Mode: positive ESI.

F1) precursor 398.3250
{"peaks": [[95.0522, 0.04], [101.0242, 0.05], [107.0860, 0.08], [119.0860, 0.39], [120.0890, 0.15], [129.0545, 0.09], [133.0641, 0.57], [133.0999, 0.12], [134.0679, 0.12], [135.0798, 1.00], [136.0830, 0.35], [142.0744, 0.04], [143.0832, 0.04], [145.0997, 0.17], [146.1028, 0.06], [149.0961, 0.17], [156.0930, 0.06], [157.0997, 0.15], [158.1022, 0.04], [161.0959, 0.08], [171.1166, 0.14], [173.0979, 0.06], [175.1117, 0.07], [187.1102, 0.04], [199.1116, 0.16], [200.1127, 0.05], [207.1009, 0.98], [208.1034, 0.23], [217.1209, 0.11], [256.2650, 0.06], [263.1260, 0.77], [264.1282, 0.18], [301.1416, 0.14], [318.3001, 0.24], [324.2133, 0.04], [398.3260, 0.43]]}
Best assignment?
Best ion formula, uncertain: C23H44NO4+. tR 1.2 min.
Annotated peaks: 101.0242 C4H5O3+; 107.0860 C8H11+; 119.0860 C9H11+; 129.0545 C6H9O3+; 133.0641 C9H9O+; 133.0999 C10H13+; 135.0798 C9H11O+; 145.0997 C11H13+; 149.0961 C10H13O+; 157.0997 C12H13+; 161.0959 C11H13O+; 171.1166 C13H15+; 175.1117 C12H15O+; 187.1102 C13H15O+; 199.1116 C14H15O+; 207.1009 C12H15O3+; 217.1209 C14H17O2+; 256.2650 C16H34NO+; 318.3001 C18H40NO3+ (C5H4O lost); 398.3260 C23H44NO4+ (precursor)

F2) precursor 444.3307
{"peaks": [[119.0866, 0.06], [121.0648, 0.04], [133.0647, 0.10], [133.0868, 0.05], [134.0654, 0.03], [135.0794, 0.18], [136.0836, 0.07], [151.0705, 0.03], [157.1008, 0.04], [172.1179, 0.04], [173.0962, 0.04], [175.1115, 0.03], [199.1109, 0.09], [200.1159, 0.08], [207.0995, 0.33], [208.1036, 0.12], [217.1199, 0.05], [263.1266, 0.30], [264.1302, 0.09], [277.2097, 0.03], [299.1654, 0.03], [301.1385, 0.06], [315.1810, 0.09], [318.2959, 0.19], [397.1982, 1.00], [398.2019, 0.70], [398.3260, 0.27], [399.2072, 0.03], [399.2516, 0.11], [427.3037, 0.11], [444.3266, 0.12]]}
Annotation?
Composition C24H46NO6+; not identified further. A better scan would help confirm this. Much of the strong signal is not assigned to this ion. tR 1.2 min.

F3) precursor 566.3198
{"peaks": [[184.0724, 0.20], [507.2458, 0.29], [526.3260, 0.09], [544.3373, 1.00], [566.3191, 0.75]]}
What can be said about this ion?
Composition C28H50NNaO7P+; not identified further. tR 1.3 min.

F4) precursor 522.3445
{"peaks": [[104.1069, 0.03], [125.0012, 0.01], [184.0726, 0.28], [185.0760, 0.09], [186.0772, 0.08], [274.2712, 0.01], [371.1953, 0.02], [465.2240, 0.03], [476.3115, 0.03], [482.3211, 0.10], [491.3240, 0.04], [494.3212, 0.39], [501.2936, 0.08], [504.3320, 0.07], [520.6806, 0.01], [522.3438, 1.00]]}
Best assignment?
Ranked ion formulas (unconfirmed): C29H48NO7+ (70% of fragment height). Mass differences fit H2O to 504.3320. Small ions: 104.1069 C5H14NO+. tR 1.3 min.

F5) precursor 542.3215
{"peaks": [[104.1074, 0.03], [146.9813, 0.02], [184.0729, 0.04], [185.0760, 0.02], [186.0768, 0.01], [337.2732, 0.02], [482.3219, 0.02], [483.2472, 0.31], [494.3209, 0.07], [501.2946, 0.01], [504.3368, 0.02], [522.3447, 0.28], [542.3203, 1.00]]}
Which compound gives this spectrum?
Likely formula C26H50NO7P ([M+Na]+, ion C26H50NNaO7P+). Class: Glycerophospholipids. tR 1.3 min.
Annotated peaks: 104.1074 C5H14NO+; 146.9813 C2H5NaO4P+; 482.3219 C23H49NO7P+ (C3HNa lost); 483.2472 C23H41NaO7P+ (C3H9N lost); 542.3203 C26H50NNaO7P+ (precursor)

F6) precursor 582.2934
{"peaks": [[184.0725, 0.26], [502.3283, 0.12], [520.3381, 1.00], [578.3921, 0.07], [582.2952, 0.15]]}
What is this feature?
Best ion formula, uncertain: C28H50KNO7P+. This ion alone may not settle the call. Much of the strong signal is not assigned to this ion. tR 1.3 min.

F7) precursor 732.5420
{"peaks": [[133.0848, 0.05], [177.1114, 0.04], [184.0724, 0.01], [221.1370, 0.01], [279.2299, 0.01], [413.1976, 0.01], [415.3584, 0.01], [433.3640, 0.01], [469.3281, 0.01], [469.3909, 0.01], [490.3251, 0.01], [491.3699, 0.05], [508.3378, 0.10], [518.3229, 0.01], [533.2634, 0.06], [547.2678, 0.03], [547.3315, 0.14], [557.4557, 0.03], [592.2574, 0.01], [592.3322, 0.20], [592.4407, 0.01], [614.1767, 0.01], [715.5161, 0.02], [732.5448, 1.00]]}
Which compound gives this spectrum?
Best ion formula, uncertain: C36H78NO13+. A better scan would help confirm this. tR 1.6 min.

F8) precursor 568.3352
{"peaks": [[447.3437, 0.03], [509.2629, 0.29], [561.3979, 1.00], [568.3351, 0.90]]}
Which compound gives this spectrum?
Composition C28H52NNaO7P+; not identified further. tR 1.6 min.

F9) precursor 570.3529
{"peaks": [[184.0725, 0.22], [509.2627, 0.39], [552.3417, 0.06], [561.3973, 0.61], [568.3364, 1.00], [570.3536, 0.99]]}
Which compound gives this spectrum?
Best ion formula, uncertain: C30H53NO7P+. tR 1.6 min.

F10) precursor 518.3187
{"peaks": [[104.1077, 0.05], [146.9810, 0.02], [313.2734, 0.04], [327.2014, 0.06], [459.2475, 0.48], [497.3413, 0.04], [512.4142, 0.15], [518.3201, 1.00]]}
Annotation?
Likely the lipid LPC 16:0 (C24H50NO7P, [M+Na]+). tR 1.6 min.
Annotated peaks: 104.1077 C5H14NO+; 146.9810 C2H5NaO4P+; 313.2734 C19H37O3+; 459.2475 C21H41NaO7P+ (C3H9N lost); 518.3201 C24H50NNaO7P+ (precursor)

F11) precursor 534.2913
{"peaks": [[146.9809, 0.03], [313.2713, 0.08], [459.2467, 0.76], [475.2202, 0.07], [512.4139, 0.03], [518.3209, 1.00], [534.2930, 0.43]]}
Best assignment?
Best ion formula, uncertain: C24H50KNO7P+. tR 1.7 min.

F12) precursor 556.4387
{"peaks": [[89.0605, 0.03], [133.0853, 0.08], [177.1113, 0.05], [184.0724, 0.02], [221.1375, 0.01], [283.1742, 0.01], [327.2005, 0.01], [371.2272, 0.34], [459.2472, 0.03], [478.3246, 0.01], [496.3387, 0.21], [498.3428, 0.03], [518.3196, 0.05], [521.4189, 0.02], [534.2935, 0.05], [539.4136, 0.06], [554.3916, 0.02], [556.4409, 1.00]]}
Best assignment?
[M+NH4]+ of C28H58O9; a weak lead is Octaethylene glycol monododecyl ether, CCCCCCCCCCCCOCCOCCOCCOCCOCCOCCOCCOCCO or something close to it. Class: Organooxygen compounds. tR 1.7 min.
Annotated peaks: 89.0605 C4H9O2+; 133.0853 C6H13O3+; 177.1113 C8H17O4+; 327.2005 C14H31O8+; 371.2272 C16H35O9+; 539.4136 C28H59O9+ (NH3 lost); 556.4409 C28H62NO9+ (precursor)
Ranked candidates for C28H58O9 [M+NH4]+: Octaethylene glycol monododecyl ether, CCCCCCCCCCCCOCCOCCOCCOCCOCCOCCOCCOCCO (0.64); CCCCCCCCCCC(C)OCCOCCOCCOCCOCCOCCOCCOCCO (in silico) (0.03); something else (0.33)

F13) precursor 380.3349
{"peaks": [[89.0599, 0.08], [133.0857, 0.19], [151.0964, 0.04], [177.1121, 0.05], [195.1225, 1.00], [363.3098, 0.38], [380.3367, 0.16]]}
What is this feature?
Likely 3,6,9,12-Tetraoxatetracosan-1-ol, CCCCCCCCCCCCOCCOCCOCCOCCO or a close isomer (C20H42O5, [M+NH4]+). Class: Organooxygen compounds. tR 1.8 min.
Annotated peaks: 151.0964 C6H15O4+; 195.1225 C8H19O5+; 363.3098 C20H43O5+ (NH3 lost); 380.3367 C20H46NO5+ (precursor)
Ranked candidates for C20H42O5 [M+NH4]+: 3,6,9,12-Tetraoxatetracosan-1-ol, CCCCCCCCCCCCOCCOCCOCCOCCO (0.79); 2-[2-[2-[2-(3-methylundecoxy)ethoxy]ethoxy]ethoxy]ethanol, CCCCCCCCC(C)CCOCCOCCOCCOCCO (0.04); something else (0.17)

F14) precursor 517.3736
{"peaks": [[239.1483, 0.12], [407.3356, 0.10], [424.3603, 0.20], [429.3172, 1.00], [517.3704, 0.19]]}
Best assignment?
Best ion formula, uncertain: C26H54NaO8+. This ion alone may not settle the call. tR 1.8 min.
Annotated peaks: 239.1483 C10H23O6+; 407.3356 C22H47O6+; 517.3704 C26H54NaO8+ (precursor)

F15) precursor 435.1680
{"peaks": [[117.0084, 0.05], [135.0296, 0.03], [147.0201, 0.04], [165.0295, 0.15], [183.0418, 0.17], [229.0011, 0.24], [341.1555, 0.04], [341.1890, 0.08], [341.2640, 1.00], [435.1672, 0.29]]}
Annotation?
Best ion formula, uncertain: C19H33O7P2+. A better scan would help confirm this. Much of the strong signal is not assigned to this ion. tR 1.9 min.

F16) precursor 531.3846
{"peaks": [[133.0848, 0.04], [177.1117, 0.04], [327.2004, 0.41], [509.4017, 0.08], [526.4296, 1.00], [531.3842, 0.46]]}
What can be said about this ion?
Composition C27H56NaO8+; not identified further. This ion alone may not settle the call. Much of the strong signal is not assigned to this ion. tR 2.0 min.

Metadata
Run details: run type: pooled QC
Study: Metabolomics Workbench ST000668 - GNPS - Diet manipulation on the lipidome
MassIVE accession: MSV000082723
